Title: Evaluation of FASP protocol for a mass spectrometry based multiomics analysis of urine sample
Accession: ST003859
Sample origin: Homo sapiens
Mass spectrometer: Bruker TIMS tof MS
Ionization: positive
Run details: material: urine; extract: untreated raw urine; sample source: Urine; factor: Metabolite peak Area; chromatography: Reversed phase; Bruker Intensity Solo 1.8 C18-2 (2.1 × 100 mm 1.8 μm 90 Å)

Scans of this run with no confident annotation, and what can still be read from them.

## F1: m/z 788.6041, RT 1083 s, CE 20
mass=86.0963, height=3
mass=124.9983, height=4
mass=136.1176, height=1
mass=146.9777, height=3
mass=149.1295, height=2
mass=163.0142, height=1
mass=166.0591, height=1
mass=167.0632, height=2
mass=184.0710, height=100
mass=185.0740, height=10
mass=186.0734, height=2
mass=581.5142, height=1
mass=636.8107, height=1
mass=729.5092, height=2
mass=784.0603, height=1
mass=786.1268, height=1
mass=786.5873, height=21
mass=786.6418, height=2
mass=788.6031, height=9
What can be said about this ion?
C44H87NO8P+; most likely C44H86NO8P as [M+H]+. No structure assigned. Likely class: Glycerophospholipids. This scan alone may not settle the call.
Peak formulas, by exact mass: 184.0710 C5H15NO4P+ | 788.6031 C44H87NO8P+ precursor

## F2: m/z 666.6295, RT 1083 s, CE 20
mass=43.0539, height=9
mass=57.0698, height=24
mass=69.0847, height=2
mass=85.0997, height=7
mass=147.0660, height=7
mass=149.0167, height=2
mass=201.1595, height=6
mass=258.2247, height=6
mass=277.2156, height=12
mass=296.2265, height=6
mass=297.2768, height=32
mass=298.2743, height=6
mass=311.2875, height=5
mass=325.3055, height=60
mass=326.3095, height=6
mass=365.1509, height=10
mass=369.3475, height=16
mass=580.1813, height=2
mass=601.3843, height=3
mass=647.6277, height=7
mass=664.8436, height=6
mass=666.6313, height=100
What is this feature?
Best ion formula, uncertain: C42H84NO4+. This scan alone may not settle the call.
Peak formulas, by exact mass: 43.0539 C3H7+ | 57.0698 C4H9+ | 85.0997 C6H13+ | 147.0660 C6H11O4+ | 277.2156 C18H29O2+ | 297.2768 C19H37O2+ | 298.2743 C18H36NO2+ | 325.3055 C21H41O2+ | 666.6313 C42H84NO4+ precursor

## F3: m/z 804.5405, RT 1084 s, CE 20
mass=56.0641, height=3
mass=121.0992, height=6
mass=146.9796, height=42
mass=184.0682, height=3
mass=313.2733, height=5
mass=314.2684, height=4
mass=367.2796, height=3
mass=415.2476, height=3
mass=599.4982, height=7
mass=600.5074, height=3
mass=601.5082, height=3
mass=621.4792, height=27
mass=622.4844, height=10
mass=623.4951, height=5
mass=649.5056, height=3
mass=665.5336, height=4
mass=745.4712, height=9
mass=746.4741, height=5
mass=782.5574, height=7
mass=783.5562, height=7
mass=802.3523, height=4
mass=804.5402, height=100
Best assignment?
Best ion formula, uncertain: C44H80NNaO8P+. Likely class: Glycerophospholipids. This scan alone may not settle the call.
Peak formulas, by exact mass: 313.2733 C19H37O3+ | 314.2684 C18H36NO3+ | 745.4712 C41H71NaO8P+ (loss of C3H9N) | 746.4741 C40H70NNaO8P+ (loss of C4H10) | 804.5402 C44H80NNaO8P+ precursor

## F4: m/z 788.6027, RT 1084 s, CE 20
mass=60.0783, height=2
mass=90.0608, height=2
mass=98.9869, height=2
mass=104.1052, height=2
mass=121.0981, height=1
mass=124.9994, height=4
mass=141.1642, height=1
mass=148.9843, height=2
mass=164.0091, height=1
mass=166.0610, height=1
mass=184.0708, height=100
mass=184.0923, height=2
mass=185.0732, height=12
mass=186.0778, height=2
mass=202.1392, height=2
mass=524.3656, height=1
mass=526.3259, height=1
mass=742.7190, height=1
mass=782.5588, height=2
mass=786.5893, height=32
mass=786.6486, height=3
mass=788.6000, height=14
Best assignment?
C44H87NO8P+; most likely C44H86NO8P as [M+H]+. No structure assigned. Likely class: Glycerophospholipids. This scan alone may not settle the call.
Peak formulas, by exact mass: 184.0708 C5H15NO4P+

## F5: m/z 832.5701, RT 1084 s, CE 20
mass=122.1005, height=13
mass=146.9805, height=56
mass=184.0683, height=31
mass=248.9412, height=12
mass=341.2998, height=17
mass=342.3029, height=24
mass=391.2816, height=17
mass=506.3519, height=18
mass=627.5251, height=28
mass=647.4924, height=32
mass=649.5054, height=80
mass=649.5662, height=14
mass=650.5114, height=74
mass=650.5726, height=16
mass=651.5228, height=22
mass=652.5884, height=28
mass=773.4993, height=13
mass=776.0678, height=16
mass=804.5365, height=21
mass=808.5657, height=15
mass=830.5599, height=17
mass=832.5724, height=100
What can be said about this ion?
Best ion formula, uncertain: C46H84NNaO8P+. This scan alone may not settle the call.
Peak formulas, by exact mass: 146.9805 C2H5NaO4P+ | 341.2998 C21H41O3+ | 773.4993 C43H75NaO8P+ (loss of C3H9N) | 832.5724 C46H84NNaO8P+ precursor

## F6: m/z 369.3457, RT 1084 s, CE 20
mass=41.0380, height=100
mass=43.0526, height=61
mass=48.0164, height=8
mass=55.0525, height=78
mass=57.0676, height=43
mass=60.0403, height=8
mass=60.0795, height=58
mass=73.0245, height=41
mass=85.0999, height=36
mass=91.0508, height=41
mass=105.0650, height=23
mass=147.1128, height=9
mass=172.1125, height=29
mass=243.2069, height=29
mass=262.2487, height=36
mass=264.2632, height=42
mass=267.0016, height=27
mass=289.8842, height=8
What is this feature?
Best ion formula, uncertain: C27H45+. May be an in-source fragment.

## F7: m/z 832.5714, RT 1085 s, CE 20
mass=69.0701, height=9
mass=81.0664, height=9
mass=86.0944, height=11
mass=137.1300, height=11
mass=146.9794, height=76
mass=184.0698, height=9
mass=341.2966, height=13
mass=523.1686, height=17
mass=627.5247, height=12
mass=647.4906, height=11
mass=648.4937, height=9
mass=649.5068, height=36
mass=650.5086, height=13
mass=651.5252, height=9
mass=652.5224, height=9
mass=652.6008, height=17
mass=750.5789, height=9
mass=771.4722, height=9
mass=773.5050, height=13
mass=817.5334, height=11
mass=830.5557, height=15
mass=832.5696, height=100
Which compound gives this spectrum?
Best ion formula, uncertain: C46H84NNaO8P+. This scan alone may not settle the call.
Peak formulas, by exact mass: 69.0701 C5H9+ | 86.0944 C5H12N+ | 773.5050 C43H75NaO8P+ (loss of C3H9N) | 832.5696 C46H84NNaO8P+ precursor

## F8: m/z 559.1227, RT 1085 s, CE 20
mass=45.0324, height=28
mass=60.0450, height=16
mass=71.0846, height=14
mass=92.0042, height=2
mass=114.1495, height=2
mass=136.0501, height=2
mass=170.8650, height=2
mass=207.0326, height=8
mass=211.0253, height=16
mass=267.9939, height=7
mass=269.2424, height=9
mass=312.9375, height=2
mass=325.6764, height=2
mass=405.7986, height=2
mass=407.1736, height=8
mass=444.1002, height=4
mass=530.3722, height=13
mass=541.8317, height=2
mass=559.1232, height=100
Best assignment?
Fragments with one fitting formula: 71.0846 C5H11+, 60.0450 C2H6NO+, 45.0324 C2H5O+. No confident formula. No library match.

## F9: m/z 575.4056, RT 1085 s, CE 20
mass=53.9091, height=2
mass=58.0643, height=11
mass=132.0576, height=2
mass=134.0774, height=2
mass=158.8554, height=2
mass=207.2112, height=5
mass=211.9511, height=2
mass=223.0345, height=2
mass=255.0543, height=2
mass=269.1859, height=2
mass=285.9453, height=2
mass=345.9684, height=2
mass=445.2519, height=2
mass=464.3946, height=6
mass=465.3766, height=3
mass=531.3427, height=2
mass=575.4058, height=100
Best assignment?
Fragments with one fitting formula: 58.0643 C3H8N+. No confident formula. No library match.

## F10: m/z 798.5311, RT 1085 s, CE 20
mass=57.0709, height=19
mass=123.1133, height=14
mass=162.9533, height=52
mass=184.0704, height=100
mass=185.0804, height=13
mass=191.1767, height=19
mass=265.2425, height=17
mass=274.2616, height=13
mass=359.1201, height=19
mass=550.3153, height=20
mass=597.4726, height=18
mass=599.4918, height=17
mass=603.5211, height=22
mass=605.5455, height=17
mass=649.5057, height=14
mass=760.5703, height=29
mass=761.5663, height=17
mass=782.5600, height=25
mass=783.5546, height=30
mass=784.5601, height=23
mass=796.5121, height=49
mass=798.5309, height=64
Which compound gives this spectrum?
Fragments with one fitting formula: 57.0709 C4H9+. No confident formula. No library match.

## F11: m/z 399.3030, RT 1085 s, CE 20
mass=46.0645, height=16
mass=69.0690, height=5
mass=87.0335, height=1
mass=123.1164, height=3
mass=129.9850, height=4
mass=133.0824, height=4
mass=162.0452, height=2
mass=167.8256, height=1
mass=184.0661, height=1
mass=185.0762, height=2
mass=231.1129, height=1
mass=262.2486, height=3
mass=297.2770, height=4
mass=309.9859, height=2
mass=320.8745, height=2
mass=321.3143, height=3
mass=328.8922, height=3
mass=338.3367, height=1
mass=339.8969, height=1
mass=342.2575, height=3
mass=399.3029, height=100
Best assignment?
Fragments with one fitting formula: 69.0690 C5H9+, 46.0645 C2H8N+. No confident formula. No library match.

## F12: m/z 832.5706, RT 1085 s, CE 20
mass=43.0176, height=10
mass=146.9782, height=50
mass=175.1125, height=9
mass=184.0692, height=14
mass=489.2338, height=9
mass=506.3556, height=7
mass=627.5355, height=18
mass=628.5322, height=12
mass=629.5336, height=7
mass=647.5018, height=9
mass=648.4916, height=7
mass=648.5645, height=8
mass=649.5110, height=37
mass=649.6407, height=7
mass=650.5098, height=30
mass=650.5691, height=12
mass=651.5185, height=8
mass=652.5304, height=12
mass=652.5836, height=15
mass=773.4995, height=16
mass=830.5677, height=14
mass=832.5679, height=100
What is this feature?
Best ion formula, uncertain: C46H84NNaO8P+. This scan alone may not settle the call.
Peak formulas, by exact mass: 43.0176 C2H3O+ | 175.1125 C12H15O+ | 489.2338 C25H39NaO6P+ | 773.4995 C43H75NaO8P+ (loss of C3H9N)

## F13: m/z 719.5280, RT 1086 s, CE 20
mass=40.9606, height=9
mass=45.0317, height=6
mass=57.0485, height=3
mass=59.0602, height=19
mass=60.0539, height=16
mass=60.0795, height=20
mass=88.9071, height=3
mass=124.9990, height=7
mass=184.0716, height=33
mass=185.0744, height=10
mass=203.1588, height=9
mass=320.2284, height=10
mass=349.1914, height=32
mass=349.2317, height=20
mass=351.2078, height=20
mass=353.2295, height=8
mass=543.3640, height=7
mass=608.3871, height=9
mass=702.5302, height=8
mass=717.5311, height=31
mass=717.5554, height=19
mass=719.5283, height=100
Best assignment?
Fragments with one fitting formula: 60.0795 C3H10N+, 59.0602 C2H7N2+, 45.0317 C2H5O+. No confident formula. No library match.

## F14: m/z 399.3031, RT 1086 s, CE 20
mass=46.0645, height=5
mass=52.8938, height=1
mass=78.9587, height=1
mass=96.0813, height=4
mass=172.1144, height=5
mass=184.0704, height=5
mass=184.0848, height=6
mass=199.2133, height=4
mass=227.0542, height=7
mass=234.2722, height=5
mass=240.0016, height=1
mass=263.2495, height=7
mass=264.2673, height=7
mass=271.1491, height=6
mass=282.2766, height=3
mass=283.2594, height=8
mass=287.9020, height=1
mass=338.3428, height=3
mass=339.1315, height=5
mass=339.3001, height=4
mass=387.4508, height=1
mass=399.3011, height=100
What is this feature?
Fragments with one fitting formula: 96.0813 C6H10N+, 46.0645 C2H8N+. No confident formula. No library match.

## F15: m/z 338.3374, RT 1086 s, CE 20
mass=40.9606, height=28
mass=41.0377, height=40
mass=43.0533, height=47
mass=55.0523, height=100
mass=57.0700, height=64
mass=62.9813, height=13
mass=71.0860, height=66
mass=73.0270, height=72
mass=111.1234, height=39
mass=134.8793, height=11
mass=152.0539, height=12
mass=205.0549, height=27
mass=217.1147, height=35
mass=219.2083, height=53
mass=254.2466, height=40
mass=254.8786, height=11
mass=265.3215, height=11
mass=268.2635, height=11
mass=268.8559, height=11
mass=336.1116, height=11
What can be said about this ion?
Best ion formula, uncertain: C22H44NO+. This scan alone may not settle the call.
Peak formulas, by exact mass: 41.0377 C3H5+ | 43.0533 C3H7+ | 55.0523 C4H7+ | 57.0700 C4H9+ | 71.0860 C5H11+ | 254.2466 C16H32NO+ (loss of C6H12) | 268.2635 C17H34NO+ (loss of C5H10)

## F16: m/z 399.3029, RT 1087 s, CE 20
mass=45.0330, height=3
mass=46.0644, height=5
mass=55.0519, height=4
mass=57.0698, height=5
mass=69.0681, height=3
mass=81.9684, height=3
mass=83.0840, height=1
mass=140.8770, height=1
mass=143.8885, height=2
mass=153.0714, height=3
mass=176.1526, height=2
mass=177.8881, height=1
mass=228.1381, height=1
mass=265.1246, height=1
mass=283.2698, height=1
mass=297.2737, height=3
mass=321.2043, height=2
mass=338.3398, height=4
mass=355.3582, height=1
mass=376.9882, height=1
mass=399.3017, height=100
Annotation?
Fragments with one fitting formula: 83.0840 C6H11+, 69.0681 C5H9+, 57.0698 C4H9+, 46.0644 C2H8N+, 45.0330 C2H5O+. No confident formula. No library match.

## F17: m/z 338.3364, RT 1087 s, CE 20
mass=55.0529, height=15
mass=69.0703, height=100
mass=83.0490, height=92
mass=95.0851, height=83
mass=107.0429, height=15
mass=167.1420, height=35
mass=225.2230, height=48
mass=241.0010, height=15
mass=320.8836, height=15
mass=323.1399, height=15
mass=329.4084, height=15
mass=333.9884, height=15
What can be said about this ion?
Best ion formula, uncertain: C22H44NO+. This scan alone may not settle the call.
Peak formulas, by exact mass: 55.0529 C4H7+ | 69.0703 C5H9+ | 83.0490 C5H7O+ | 95.0851 C7H11+ | 167.1420 C11H19O+

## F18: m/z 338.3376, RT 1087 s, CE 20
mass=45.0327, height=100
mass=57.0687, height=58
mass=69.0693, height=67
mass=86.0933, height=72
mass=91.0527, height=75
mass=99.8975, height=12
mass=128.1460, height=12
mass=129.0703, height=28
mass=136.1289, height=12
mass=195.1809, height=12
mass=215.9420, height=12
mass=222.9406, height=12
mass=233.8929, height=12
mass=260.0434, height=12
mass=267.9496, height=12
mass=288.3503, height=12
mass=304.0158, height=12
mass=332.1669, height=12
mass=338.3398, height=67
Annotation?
Best ion formula, uncertain: C22H44NO+. This scan alone may not settle the call.
Peak formulas, by exact mass: 45.0327 C2H5O+ | 57.0687 C4H9+ | 69.0693 C5H9+ | 91.0527 C7H7+ | 338.3398 C22H44NO+ precursor

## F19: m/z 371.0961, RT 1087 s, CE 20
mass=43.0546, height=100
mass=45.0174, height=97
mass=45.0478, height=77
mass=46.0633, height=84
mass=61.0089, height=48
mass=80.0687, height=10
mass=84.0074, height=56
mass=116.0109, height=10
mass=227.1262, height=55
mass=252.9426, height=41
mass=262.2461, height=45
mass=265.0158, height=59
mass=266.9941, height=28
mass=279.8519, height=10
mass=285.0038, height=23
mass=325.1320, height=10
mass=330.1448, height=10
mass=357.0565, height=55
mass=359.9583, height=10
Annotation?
Fragments with one fitting formula: 84.0074 C3H2NO2+, 46.0633 C2H8N+, 43.0546 C3H7+. No confident formula. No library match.

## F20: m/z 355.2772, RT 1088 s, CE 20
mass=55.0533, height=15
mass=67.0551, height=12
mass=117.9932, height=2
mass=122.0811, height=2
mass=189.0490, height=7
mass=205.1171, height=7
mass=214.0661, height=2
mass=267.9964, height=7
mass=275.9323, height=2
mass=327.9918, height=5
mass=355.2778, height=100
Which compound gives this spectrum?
Fragments with one fitting formula: 67.0551 C5H7+, 55.0533 C4H7+. No confident formula. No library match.

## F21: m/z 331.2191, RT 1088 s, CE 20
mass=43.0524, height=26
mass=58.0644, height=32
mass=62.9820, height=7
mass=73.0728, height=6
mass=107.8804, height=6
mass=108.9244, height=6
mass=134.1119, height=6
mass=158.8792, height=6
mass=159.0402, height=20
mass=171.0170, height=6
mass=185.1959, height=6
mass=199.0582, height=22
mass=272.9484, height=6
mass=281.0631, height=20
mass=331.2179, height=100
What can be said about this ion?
Fragments with one fitting formula: 58.0644 C3H8N+, 43.0524 C3H7+. No confident formula. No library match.

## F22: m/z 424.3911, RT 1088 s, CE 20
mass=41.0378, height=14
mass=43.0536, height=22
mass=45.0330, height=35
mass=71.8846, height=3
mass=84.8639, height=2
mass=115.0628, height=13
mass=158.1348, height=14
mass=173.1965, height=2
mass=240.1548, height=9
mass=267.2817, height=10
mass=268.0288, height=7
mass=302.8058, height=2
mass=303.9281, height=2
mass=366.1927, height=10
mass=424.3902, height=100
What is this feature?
Fragments with one fitting formula: 45.0330 C2H5O+, 43.0536 C3H7+, 41.0378 C3H5+. No confident formula. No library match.
